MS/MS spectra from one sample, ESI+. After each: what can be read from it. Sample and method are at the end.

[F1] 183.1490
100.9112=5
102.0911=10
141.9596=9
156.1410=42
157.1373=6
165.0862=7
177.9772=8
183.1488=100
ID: The ion is C10H19N2O+. A better scan would help confirm this. It comes off at 203 s.

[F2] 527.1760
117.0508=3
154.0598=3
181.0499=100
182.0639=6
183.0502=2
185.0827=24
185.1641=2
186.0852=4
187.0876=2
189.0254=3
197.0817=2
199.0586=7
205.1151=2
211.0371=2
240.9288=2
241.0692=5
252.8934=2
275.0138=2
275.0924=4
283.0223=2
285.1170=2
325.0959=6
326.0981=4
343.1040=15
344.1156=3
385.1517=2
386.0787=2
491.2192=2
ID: Tentatively COc1cc(C(=O)OCC2OC(Oc3cc(OC)c(OC)c(OC)c3)C(O)C(O)C2O)cc(OC)c1O or a related isomer (C24H30O13, [M+H]+). It comes off at 205 s.
Ranked candidates for C24H30O13 [M+H]+: COc1cc(C(=O)OCC2OC(Oc3cc(OC)c(OC)c(OC)c3)C(O)C(O)C2O)cc(OC)c1O, p=0.12 | COc1cc(OC)c(OC2OC(COC(=O)c3cc(OC)c(O)c(OC)c3)C(O)C(O)C2O)c(OC)c1 (in silico), p=0.04 | something else, p=0.84
Peak assignments: 343.1040: C15H19O9+ | 275.0924: C15H15O5+ | 241.0692: C11H13O6+ | 199.0586: C9H11O5+ | 181.0499: C9H9O4+

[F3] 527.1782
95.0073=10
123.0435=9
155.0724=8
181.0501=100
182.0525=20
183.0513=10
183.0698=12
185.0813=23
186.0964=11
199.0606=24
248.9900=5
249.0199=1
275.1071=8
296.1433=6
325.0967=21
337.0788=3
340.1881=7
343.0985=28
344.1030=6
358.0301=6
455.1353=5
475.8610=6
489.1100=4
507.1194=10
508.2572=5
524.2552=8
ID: Best ion formula, uncertain: C24H31O13+. It comes off at 207 s.
Ranked candidates for C24H30O13 [M+H]+: COc1cc(C(=O)OCC2OC(Oc3cc(OC)c(OC)c(OC)c3)C(O)C(O)C2O)cc(OC)c1O, p=0.21 | something else, p=0.79
Peak assignments: 455.1353: C24H23O9+ | 275.1071: C19H15O2+ | 199.0606: C9H11O5+ | 185.0813: C9H13O4+ | 181.0501: C9H9O4+ | 123.0435: C7H7O2+

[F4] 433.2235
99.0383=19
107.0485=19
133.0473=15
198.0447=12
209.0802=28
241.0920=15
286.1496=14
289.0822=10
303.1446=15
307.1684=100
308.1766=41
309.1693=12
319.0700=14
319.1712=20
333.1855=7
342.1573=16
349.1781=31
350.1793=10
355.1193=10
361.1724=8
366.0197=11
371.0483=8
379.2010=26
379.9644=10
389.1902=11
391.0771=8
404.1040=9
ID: Best ion formula, uncertain: C24H33O7+. A better scan would help confirm this. It comes off at 225 s.
Peak assignments: 349.1781: C23H25O3+ | 333.1855: C23H25O2+ | 319.1712: C22H23O2+ | 309.1693: C17H25O5+ | 308.1766: C21H24O2+• | 307.1684: C21H23O2+ | 303.1446: C14H23O7+ | 209.0802: C11H13O4+ | 107.0485: C7H7O+

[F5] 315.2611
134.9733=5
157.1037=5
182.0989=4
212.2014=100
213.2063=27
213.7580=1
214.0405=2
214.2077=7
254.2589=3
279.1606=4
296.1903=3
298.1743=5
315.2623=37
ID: Best ion formula, uncertain: C17H35N2O3+. A better scan would help confirm this. It comes off at 246 s.
Peak assignments: 315.2623: C17H35N2O3+ precursor | 212.2014: C13H26NO+

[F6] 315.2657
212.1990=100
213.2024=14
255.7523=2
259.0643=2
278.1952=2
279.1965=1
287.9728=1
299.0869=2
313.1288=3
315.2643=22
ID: Best ion formula, uncertain: C17H35N2O3+. A better scan would help confirm this. It comes off at 248 s.

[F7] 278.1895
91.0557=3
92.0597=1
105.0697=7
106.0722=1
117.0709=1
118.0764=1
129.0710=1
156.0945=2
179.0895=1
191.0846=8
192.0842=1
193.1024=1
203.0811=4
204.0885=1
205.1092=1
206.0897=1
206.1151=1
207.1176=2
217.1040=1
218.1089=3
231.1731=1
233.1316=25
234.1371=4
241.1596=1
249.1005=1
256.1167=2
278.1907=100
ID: The ion is C20H24N+. A better scan would help confirm this. It comes off at 249 s.
Peak assignments: 278.1907: C20H24N+ precursor | 233.1316: C18H17+ | 218.1089: C17H14+• | 207.1176: C16H15+ | 193.1024: C15H13+ | 191.0846: C15H11+ | 129.0710: C10H9+ | 105.0697: C8H9+

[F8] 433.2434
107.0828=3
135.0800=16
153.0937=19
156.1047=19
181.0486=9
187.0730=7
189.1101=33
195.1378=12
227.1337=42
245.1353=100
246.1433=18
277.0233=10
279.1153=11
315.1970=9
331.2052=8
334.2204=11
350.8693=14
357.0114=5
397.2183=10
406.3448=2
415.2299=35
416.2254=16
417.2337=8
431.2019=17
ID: Best ion formula, uncertain: C21H37O9+. Much of the strong signal is not assigned to this ion. It comes off at 264 s.

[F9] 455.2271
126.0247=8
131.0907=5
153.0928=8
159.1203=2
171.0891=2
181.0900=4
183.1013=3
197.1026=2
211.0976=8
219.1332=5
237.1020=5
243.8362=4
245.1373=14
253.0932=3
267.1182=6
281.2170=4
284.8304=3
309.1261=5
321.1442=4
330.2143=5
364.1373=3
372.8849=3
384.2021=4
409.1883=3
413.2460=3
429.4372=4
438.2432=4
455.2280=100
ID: Best ion formula, uncertain: C21H36NaO9+. Another ion of the same compound would help confirm this. It comes off at 265 s.

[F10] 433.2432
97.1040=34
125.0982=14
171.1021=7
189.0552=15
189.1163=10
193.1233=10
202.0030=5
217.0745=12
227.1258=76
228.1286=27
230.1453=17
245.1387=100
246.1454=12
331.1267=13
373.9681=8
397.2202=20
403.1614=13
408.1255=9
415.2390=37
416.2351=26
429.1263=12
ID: Best ion formula, uncertain: C21H37O9+. It comes off at 265 s.
Peak assignments: 397.2202: C21H33O7+ | 245.1387: C12H21O5+ | 227.1258: C12H19O4+ | 193.1233: C12H17O2+ | 189.0552: C11H9O3+ | 171.1021: C9H15O3+

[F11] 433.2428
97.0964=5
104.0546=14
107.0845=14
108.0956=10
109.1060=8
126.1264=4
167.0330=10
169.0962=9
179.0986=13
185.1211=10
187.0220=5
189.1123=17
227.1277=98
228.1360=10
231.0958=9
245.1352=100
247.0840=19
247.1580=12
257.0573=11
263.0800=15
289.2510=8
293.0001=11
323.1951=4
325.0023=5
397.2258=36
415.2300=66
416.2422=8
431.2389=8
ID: Best ion formula, uncertain: C22H33N4O5+. A better scan would help confirm this. It comes off at 268 s.
Peak assignments: 397.2258: C22H29N4O3+ | 263.0800: C13H13NO5+• | 247.1580: C15H21NO2+• | 231.0958: C9H15N2O5+ | 185.1211: C13H15N+• | 169.0962: C8H13N2O2+ | 167.0330: C8H7O4+ | 107.0845: C8H11+

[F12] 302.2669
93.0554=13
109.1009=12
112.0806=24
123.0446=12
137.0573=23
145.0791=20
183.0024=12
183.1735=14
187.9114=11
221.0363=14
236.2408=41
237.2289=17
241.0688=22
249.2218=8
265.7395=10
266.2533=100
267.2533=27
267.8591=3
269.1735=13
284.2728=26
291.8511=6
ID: Best ion formula, uncertain: C17H36NO3+. A better scan would help confirm this. Much of the strong signal is not assigned to this ion. It comes off at 278 s.

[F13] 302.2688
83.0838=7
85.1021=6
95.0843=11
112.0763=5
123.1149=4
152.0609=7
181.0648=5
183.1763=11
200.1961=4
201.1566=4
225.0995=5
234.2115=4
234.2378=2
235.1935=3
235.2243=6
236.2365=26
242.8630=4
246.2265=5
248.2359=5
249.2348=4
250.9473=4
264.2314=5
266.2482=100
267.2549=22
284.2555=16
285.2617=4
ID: Tentatively the lipid SPB 17:1;O3 (C17H35NO3, [M+H]+). It comes off at 279 s.
Peak assignments: 266.2482: C17H32NO+ | 248.2359: C17H30N+ | 236.2365: C16H30N+ | 112.0763: C6H10NO+ | 95.0843: C7H11+ | 85.1021: C6H13+

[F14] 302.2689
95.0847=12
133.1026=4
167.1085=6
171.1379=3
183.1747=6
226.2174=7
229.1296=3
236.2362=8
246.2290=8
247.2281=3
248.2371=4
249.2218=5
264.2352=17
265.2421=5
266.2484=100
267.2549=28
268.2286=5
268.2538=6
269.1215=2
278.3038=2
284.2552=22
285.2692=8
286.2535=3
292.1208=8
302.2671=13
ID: Tentatively the lipid SPB 17:1;O3 (C17H35NO3, [M+H]+). It comes off at 279 s.
Peak assignments: 302.2671: C17H36NO3+ precursor | 268.2286: C16H30NO2+ | 266.2484: C17H32NO+ | 249.2218: C17H29O+ | 248.2371: C17H30N+ | 236.2362: C16H30N+ | 226.2174: C14H28NO+ | 183.1747: C12H23O+ | 95.0847: C7H11+

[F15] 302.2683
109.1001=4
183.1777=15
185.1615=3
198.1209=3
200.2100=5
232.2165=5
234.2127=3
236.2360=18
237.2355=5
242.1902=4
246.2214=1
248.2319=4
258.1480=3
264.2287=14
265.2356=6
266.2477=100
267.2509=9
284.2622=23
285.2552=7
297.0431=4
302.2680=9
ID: Best ion formula, uncertain: C17H36NO3+. A better scan would help confirm this. It comes off at 280 s.
Ranked candidates for C17H35NO3 [M+H]+: 2-dodecyl-5-(hydroxymethyl)pyrrolidine-3,4-diol, CCCCCCCCCCCCC1NC(CO)C(O)C1O, p=0.12 | 2-(hydroxymethyl)-6-undecylpiperidine-3,4-diol, CCCCCCCCCCCC1CC(O)C(O)C(CO)N1, p=0.08 | 2-(1-hydroxytridecyl)pyrrolidine-3,4-diol, CCCCCCCCCCCCC(O)C1NCC(O)C1O, p=0.06 | 2-dodecylpiperidine-3,4,5-triol, CCCCCCCCCCCCC1NCC(O)C(O)C1O, p=0.04 | something else, p=0.70
Peak assignments: 302.2680: C17H36NO3+ precursor | 266.2477: C17H32NO+ | 236.2360: C16H30N+ | 109.1001: C8H13+

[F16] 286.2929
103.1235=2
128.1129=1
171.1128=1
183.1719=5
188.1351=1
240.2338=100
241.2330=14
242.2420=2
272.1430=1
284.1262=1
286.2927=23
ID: Ion C17H37N2O+, likely [M+H]+ of C17H36N2O; structure open. The selected precursor is its M+1 isotope peak. It comes off at 285 s.

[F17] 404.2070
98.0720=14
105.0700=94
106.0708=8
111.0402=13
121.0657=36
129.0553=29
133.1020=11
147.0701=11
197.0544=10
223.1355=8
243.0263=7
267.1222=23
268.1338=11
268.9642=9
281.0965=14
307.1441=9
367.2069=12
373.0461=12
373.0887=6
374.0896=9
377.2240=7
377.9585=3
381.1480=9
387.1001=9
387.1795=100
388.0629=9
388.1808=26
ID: Ion C22H30NO6+, likely [M+NH4]+ of C22H26O6; structure open. It comes off at 289 s.
Ranked candidates for C22H26O6 [M+NH4]+: Cc1ccc(C2OC3COC(c4ccc(C)cc4)OC3C(C(O)CO)O2)cc1, p=0.34 | Cc1ccc(C2OCC(C3OC(c4ccc(C)cc4)OC3C(O)CO)O2)cc1, p=0.05 | Cc1ccc(C2OCC(C(O)C(O)C3COC(c4ccc(C)cc4)O3)O2)cc1, p=0.04 | CC1(c2ccccc2)OC2COC(C)(c3ccccc3)OC2C(C(O)CO)O1, p=0.04 | something else, p=0.53
Peak assignments: 387.1795: C22H27O6+ | 268.1338: C17H18NO2+ | 267.1222: C14H19O5+ | 133.1020: C10H13+ | 129.0553: C6H9O3+ | 121.0657: C8H9O+ | 105.0700: C8H9+

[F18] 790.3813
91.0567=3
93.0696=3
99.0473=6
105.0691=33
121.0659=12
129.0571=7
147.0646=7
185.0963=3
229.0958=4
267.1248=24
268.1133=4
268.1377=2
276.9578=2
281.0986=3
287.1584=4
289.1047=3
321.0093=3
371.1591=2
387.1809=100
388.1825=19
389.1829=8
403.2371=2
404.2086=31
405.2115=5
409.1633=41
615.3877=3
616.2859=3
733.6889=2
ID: Best ion formula, uncertain: C44H56NO12+. Another ion of the same compound would help confirm this. It comes off at 291 s.
Peak assignments: 409.1633: C24H25O6+ | 404.2086: C22H30NO6+ | 387.1809: C22H27O6+ | 268.1133: C20H14N+ | 267.1248: C17H17NO2+• | 147.0646: C6H11O4+ | 121.0659: C8H9O+ | 105.0691: C8H9+

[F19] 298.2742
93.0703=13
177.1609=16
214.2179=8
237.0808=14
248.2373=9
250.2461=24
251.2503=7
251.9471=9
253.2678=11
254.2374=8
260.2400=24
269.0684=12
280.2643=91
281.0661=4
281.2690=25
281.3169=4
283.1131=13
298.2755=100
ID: The ion is C18H36NO2+. It comes off at 294 s.

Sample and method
Species: Homo sapiens
Mass spectrometer: maXis
Preparation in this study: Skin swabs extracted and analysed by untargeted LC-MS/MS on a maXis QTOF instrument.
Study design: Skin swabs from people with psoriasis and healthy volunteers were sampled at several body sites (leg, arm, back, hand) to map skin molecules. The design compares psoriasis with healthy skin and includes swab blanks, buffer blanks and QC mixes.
This injection: material: skin swab; clinical group: psoriasis
Project: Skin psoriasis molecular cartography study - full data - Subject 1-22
Keywords: Skin, Psoriasis
Accession: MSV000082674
